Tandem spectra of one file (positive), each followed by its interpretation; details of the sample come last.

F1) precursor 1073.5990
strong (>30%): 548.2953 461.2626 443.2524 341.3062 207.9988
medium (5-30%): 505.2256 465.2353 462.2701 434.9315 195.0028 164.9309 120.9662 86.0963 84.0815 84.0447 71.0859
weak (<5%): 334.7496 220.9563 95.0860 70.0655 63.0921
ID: Ion formula C48H96N2NaO18P2+; adduct and structure open. It comes off at 409 s.
Peak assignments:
m/z 70.0655 C4H8N+
m/z 71.0859 C5H11+
m/z 84.0447 C4H6NO+
m/z 84.0815 C5H10N+
m/z 86.0963 C5H12N+
m/z 95.0860 C7H11+
m/z 195.0028 C3H9NaO6P+
m/z 207.9988 C3H8NNaO6P+

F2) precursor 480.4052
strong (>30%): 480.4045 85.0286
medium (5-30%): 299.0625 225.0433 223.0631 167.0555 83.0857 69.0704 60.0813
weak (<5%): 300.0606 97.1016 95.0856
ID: Ion formula probably C29H54NO4+. It comes off at 454 s.
Peak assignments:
m/z 60.0813 C3H10N+
m/z 69.0704 C5H9+
m/z 83.0857 C6H11+
m/z 85.0286 C4H5O2+
m/z 480.4045 C29H54NO4+ (precursor)

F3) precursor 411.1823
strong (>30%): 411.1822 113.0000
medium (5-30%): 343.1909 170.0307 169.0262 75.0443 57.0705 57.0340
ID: By mass alone: 75.0443 C3H7O2+, 57.0705 C4H9+, 57.0340 C3H5O+. It comes off at 472 s.

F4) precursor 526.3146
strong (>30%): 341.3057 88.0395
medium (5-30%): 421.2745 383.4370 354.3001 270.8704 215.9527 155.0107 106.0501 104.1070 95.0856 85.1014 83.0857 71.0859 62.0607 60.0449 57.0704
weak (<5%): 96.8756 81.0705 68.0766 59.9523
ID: Tentatively the lipid LPS 18:0 (C24H48NO9P, [M+H]+). It comes off at 502 s.
Peak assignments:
m/z 57.0704 C4H9+
m/z 60.0449 C2H6NO+
m/z 62.0607 C2H8NO+
m/z 71.0859 C5H11+
m/z 81.0705 C6H9+
m/z 83.0857 C6H11+
m/z 85.1014 C6H13+
m/z 88.0395 C3H6NO2+
m/z 95.0856 C7H11+
m/z 104.1070 C5H14NO+
m/z 106.0501 C3H8NO3+
m/z 155.0107 C3H8O5P+
m/z 341.3057 C21H41O3+
m/z 354.3001 C21H40NO3+

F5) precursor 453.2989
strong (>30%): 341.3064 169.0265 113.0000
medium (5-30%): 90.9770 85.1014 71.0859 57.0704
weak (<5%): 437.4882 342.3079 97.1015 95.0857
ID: [M+H]+ of C22H45O7P; a weak lead is CCCCCCCCCCCCCCCCCC(=O)OCC(O)COP(=O)(O)OC or something close to it. It comes off at 510 s.
Candidates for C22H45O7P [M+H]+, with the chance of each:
CCCCCCCCCCCCCCCCCC(=O)OCC(O)COP(=O)(O)OC, p=0.64
CCCCCCCCCCCCCCCCCC(=O)OC(CO)COP(=O)(O)OC (in silico), p=0.03
none of these, p=0.33
Peak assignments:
m/z 57.0704 C4H9+
m/z 71.0859 C5H11+
m/z 85.1014 C6H13+
m/z 97.1015 C7H13+
m/z 113.0000 CH6O4P+
m/z 169.0265 C4H10O5P+
m/z 341.3064 C21H41O3+

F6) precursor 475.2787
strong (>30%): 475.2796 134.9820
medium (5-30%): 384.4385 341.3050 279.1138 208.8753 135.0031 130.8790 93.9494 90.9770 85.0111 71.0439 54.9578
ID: C22H45NaO7P+; most likely C22H45O7P as [M+Na]+. No structure assigned. It comes off at 511 s.

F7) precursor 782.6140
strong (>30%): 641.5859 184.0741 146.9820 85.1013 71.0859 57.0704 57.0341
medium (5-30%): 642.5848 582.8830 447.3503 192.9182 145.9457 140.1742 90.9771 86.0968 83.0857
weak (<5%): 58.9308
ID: By mass alone: 86.0968 C5H12N+, 85.1013 C6H13+, 83.0857 C6H11+, 71.0859 C5H11+, 57.0704 C4H9+, 57.0341 C3H5O+. It comes off at 513 s.

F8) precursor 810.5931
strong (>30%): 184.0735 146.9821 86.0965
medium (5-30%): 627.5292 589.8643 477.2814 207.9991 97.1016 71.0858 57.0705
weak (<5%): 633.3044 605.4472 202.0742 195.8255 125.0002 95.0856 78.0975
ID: By mass alone: 97.1016 C7H13+, 86.0965 C5H12N+, 71.0858 C5H11+, 57.0705 C4H9+. It comes off at 548 s.
